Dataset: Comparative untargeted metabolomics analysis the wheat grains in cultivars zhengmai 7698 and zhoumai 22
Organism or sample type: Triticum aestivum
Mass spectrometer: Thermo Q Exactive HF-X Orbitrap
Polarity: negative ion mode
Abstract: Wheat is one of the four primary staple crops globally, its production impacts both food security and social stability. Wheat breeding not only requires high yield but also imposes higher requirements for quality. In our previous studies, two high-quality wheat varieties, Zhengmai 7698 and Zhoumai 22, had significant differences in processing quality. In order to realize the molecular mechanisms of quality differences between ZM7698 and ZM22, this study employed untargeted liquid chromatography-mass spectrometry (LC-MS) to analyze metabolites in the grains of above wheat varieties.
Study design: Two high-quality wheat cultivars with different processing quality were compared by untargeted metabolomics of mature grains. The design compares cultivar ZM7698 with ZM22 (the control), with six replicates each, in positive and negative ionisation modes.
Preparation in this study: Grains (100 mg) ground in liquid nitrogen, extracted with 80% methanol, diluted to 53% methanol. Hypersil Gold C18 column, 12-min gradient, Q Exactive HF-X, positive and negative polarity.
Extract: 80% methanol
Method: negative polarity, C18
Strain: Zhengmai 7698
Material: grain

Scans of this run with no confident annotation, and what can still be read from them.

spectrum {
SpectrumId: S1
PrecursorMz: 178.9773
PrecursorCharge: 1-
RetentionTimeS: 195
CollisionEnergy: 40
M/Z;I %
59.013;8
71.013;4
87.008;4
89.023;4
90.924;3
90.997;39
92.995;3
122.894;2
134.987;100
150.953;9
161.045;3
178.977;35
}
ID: Likely inorganic or metal-containing ion. This scan alone may not settle the call.

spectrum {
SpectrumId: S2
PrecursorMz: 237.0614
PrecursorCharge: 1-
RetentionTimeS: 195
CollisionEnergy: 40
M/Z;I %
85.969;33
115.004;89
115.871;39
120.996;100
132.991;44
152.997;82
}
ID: Best ion formula, uncertain: C8H13O8-. This scan alone may not settle the call. Much of the strong signal is not assigned to this ion. The spectrum may be mixed.

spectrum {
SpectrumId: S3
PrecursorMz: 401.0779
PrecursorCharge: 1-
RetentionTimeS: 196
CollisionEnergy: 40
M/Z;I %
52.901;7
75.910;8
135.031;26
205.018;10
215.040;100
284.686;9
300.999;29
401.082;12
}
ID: Tentative formulas, best first: C14H17N4O8S-, score 0.32.

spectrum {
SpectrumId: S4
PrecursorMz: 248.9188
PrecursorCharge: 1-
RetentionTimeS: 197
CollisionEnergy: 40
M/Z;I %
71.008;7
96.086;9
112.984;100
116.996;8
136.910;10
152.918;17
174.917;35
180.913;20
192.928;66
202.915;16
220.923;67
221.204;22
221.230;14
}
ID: Likely inorganic or metal-containing ion. The spectrum may be mixed.

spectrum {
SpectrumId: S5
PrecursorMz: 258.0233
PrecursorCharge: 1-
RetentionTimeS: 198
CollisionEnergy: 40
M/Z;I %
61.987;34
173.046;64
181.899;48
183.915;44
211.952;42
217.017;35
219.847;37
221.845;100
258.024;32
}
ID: Likely inorganic or metal-containing ion. The spectrum may be mixed.

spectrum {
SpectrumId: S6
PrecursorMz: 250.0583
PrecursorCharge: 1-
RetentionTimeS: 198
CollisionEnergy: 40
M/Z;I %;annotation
89.004;26;
97.130;25;
134.048;100;C7H6N2O-•
221.926;31;
250.062;47;
}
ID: Best ion formula, uncertain: C9H8N5O4-. This scan alone may not settle the call.

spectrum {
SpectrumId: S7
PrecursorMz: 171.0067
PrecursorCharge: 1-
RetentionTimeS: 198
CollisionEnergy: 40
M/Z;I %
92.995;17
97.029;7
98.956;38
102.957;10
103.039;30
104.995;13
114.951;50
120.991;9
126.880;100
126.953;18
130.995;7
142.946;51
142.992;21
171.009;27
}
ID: Unassigned. The spectrum may be mixed.

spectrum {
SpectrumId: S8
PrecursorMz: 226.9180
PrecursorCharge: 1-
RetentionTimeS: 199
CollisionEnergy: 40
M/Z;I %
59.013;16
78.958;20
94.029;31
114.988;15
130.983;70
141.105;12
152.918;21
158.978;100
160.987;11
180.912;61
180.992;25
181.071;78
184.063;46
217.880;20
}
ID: Likely inorganic or metal-containing ion. The spectrum may be mixed.

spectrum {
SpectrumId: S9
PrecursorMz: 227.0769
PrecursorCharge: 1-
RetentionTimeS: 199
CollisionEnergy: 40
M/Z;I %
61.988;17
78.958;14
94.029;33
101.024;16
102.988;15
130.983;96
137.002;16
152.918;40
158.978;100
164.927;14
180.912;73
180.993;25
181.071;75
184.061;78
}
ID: Precursor loses CH2O2 to 181.071. The spectrum may be mixed.

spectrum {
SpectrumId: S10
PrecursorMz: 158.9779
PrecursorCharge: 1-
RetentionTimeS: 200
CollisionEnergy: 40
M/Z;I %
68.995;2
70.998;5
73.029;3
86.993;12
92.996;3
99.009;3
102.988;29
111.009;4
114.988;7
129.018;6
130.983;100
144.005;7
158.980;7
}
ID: Reads as magnesium adduct ion (MgC3H3O6-).

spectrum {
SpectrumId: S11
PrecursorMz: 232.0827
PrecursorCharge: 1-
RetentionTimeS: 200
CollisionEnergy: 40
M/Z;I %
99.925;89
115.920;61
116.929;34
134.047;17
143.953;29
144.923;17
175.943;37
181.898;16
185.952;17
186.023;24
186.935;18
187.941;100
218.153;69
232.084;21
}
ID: Likely inorganic or metal-containing ion. The spectrum may be mixed.

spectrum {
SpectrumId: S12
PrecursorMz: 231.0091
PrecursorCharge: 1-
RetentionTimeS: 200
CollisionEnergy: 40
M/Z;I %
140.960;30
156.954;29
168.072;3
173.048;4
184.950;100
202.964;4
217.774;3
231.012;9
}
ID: Likely inorganic or metal-containing ion. The spectrum may be mixed.

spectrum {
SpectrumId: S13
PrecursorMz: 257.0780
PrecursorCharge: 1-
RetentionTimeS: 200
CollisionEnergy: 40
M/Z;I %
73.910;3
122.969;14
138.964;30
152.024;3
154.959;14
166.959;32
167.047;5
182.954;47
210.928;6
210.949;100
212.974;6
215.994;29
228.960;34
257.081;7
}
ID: Likely inorganic or metal-containing ion. The spectrum may be mixed.

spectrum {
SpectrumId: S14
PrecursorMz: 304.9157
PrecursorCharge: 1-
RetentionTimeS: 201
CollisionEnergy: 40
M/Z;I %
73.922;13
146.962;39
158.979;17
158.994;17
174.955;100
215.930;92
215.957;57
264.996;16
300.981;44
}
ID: Likely inorganic or metal-containing ion. The spectrum may be mixed.

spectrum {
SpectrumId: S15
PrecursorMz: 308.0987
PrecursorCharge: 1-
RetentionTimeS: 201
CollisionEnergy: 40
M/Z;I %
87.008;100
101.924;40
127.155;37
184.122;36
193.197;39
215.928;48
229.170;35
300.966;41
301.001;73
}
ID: Best ion formula, uncertain: C11H18NO9-. Much of the strong signal is not assigned to this ion. The spectrum may be mixed.

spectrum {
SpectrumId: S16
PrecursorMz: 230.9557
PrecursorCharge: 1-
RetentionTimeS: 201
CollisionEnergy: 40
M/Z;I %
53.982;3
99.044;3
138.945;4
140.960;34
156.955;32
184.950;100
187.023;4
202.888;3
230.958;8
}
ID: Likely inorganic or metal-containing ion.

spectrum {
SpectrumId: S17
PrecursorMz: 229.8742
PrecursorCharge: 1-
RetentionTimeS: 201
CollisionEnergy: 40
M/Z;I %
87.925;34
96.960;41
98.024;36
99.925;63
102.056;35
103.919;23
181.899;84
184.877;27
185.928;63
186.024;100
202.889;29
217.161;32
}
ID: Likely inorganic or metal-containing ion. This scan alone may not settle the call. The spectrum may be mixed.

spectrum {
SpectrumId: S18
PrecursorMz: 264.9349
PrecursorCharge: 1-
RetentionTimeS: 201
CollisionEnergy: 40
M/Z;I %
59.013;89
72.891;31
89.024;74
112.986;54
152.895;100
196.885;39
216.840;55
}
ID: Likely inorganic or metal-containing ion. The spectrum may be mixed.

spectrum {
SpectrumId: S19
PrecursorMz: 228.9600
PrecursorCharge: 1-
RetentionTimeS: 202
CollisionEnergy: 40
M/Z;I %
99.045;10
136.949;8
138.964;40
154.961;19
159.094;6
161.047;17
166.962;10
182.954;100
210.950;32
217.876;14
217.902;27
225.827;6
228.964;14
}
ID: Likely inorganic or metal-containing ion.

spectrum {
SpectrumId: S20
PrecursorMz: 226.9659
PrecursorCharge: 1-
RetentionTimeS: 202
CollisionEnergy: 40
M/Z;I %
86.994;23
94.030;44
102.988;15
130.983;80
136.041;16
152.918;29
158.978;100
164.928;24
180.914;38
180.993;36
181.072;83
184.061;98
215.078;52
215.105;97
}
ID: Likely inorganic or metal-containing ion. This scan alone may not settle the call. The spectrum may be mixed.

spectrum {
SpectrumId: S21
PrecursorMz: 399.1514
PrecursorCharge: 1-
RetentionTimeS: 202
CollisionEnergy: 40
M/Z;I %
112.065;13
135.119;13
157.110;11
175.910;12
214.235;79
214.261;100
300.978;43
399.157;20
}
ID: Composition C15H27O12-; not identified further. This scan alone may not settle the call. Much of the strong signal is not assigned to this ion.

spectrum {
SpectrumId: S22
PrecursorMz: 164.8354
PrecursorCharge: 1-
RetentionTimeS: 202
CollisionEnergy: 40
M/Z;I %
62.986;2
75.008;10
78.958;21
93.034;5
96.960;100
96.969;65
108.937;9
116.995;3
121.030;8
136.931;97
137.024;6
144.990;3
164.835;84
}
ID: Likely inorganic or metal-containing ion. The spectrum may be mixed.

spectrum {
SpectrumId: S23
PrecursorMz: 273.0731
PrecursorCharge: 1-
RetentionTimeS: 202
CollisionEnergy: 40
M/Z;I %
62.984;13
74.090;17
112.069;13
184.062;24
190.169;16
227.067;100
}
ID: Best ion formula, uncertain: C10H13N2O7-.

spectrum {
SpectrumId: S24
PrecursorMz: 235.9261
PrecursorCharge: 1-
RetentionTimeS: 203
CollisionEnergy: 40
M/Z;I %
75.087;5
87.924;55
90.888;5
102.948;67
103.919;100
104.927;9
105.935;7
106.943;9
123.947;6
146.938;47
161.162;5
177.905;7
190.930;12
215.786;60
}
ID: Likely inorganic or metal-containing ion.

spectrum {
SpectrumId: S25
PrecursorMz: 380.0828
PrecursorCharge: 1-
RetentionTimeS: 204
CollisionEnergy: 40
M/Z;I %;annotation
55.996;35;
64.990;30;
68.995;76;CH2NaO2-
112.978;36;
112.986;100;C2H2NaO4-
300.993;63;
353.379;34;
358.827;33;
}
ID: Best ion formula, uncertain: C12H15N5NaO8-. Another ion of the same compound would help confirm this.

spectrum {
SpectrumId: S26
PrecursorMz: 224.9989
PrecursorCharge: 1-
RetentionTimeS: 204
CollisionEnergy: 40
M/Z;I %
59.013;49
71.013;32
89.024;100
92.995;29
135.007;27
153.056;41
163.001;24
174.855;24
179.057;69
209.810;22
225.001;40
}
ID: No confident match or formula. The spectrum may be mixed.

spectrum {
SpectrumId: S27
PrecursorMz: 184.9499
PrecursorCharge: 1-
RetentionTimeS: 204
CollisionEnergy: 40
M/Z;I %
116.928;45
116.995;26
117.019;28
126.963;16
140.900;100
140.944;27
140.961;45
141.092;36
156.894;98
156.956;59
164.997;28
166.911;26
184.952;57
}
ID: Likely inorganic or metal-containing ion. The spectrum may be mixed.

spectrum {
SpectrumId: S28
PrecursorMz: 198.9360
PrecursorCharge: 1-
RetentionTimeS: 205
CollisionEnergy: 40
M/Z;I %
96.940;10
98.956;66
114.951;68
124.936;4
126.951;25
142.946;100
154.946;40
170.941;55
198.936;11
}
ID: Likely inorganic or metal-containing ion.

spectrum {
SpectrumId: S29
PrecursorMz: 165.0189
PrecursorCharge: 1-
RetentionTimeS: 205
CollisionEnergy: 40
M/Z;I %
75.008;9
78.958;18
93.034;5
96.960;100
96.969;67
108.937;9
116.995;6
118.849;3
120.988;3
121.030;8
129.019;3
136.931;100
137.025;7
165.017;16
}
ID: Best ion formula, uncertain: C8H5O4-. Much of the strong signal is not assigned to this ion. The spectrum may be mixed.
